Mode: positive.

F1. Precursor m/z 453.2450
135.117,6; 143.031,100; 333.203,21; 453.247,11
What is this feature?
Likely formula C22H38O8 ([M+Na]+, ion C22H38NaO8+). Another ion of the same compound would help confirm this. (p = 0.87). It comes off at 18.9 min.
Assigned peaks: m/z 135.117 C10H15+; m/z 143.031 C4H8NaO4+; m/z 333.203 C18H30NaO4+ (C4H8O4 lost); m/z 453.247 precursor

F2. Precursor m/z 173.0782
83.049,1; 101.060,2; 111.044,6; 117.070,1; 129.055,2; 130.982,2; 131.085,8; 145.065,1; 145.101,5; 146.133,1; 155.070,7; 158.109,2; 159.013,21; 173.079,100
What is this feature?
Fragments with one fitting formula: 129.055 C6H9O3+, 101.060 C5H9O2+. It comes off at 18.9 min.

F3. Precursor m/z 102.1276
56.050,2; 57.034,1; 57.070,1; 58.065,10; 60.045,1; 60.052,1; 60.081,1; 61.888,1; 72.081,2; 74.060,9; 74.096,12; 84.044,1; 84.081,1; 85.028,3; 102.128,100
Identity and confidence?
[M+H]+ of C6H15N; best candidate, uncertain: Triethylamine, CCN(CC)CC. (p = 0.56). It comes off at 18.9 min.
Structure candidates for C6H15N [M+H]+, most likely first: 56% Triethylamine, CCN(CC)CC; 44% other
Assigned peaks: m/z 57.070 C4H9+ (C2H7N lost); m/z 58.065 C3H8N+ (C3H8 lost); m/z 60.081 C3H10N+ (C3H6 lost); m/z 72.081 C4H10N+ (C2H6 lost); m/z 74.096 C4H12N+ (C2H4 lost); m/z 102.128 precursor

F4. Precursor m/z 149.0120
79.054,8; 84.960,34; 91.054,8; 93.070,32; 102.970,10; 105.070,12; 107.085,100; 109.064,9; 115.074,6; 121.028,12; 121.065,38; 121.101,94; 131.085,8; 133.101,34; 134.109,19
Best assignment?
Neutral losses: C2H6O to 102.970. It comes off at 18.9 min.

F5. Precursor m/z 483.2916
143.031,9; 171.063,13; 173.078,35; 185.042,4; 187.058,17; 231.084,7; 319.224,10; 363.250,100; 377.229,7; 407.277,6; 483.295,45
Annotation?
Likely formula C24H44O8 ([M+Na]+, ion C24H44NaO8+). (p = 0.74). It comes off at 18.9 min.
Assigned peaks: m/z 143.031 C4H8NaO4+; m/z 171.063 C6H12NaO4+; m/z 173.078 C6H14NaO4+; m/z 185.042 C6H10NaO5+; m/z 187.058 C6H12NaO5+; m/z 231.084 C8H16NaO6+; m/z 319.224 C18H32NaO3+ (C6H12O5 lost); m/z 363.250 C20H36NaO4+ (C4H8O4 lost); m/z 377.229 C20H34NaO5+ (C4H10O3 lost); m/z 407.277 C22H40NaO5+ (C2H4O3 lost); m/z 483.295 precursor

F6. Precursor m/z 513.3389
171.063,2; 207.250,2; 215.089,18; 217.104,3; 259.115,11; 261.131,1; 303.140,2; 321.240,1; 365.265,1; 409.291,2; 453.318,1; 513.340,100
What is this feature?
Best ion formula, uncertain: C26H50NaO8+. Another ion of the same compound would help confirm this. (p = 0.53). It comes off at 19.0 min.
Assigned peaks: m/z 171.063 C6H12NaO4+; m/z 215.089 C8H16NaO5+; m/z 217.104 C8H18NaO5+; m/z 259.115 C10H20NaO6+; m/z 261.131 C10H22NaO6+; m/z 303.140 C12H24NaO7+; m/z 321.240 C18H34NaO3+ (C8H16O5 lost); m/z 365.265 C20H38NaO4+ (C6H12O4 lost); m/z 409.291 C22H42NaO5+ (C4H8O3 lost); m/z 453.318 C24H46NaO6+ (C2H4O2 lost); m/z 513.340 precursor

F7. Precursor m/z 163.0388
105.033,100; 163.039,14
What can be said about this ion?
Best ion formula, uncertain: C9H7O3+. (p = 0.53). It comes off at 19.0 min.
Structure candidates for C9H8O4 [M+H-H2O]+, most likely first: 10% 2-benzoyloxyacetic acid, O=C(O)COC(=O)c1ccccc1; 90% other
Assigned peaks: m/z 105.033 C7H5O+ (C2H2O2 lost); m/z 163.039 precursor

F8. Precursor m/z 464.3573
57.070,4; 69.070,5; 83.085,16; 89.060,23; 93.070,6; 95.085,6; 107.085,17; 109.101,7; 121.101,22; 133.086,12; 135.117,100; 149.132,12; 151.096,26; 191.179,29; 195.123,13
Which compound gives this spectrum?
Likely formula C24H46O7 ([M+NH4]+, ion C24H50NO7+). (p = 0.85). It comes off at 19.0 min.
Assigned peaks: m/z 57.070 C4H9+; m/z 69.070 C5H9+; m/z 83.085 C6H11+; m/z 93.070 C7H9+; m/z 95.085 C7H11+; m/z 107.085 C8H11+; m/z 109.101 C8H13+; m/z 121.101 C9H13+; m/z 135.117 C10H15+; m/z 149.132 C11H17+; m/z 151.096 C6H15O4+; m/z 191.179 C14H23+; m/z 195.123 C8H19O5+

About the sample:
Mass spectrometer: Q Exactive HF
Study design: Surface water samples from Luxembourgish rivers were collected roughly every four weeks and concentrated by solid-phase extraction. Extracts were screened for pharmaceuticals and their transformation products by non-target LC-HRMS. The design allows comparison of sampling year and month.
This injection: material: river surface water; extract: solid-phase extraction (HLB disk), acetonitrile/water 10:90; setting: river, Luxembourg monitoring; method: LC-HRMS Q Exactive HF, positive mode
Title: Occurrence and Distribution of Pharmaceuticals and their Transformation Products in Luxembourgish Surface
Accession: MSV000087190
